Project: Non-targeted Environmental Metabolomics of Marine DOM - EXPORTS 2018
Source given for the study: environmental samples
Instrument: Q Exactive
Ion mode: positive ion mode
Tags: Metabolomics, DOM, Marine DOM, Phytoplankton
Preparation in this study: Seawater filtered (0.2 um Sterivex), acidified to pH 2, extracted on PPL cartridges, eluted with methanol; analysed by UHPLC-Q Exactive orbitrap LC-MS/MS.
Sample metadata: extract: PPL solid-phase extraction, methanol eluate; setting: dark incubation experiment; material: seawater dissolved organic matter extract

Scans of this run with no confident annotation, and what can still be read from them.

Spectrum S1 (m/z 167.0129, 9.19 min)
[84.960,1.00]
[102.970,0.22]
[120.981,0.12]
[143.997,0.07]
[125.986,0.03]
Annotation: Likely inorganic or metal-containing ion.

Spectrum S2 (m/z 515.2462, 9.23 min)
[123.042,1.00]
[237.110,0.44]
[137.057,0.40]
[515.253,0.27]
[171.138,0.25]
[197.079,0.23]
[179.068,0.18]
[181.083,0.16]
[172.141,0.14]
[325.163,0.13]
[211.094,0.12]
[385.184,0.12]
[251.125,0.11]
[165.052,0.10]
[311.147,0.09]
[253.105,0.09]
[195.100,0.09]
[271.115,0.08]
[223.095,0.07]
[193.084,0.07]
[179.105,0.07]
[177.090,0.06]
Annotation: C23H40NaO11+; most likely C23H40O11 as [M+Na]+. No structure assigned. This scan alone may not settle the call.

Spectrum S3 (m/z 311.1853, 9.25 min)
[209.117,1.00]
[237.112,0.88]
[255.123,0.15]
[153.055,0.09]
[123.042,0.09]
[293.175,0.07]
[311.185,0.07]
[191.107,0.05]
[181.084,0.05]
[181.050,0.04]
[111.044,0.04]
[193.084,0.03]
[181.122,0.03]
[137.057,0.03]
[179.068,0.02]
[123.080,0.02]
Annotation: C17H27O5+; most likely C17H26O5 as [M+H]+. No structure assigned.
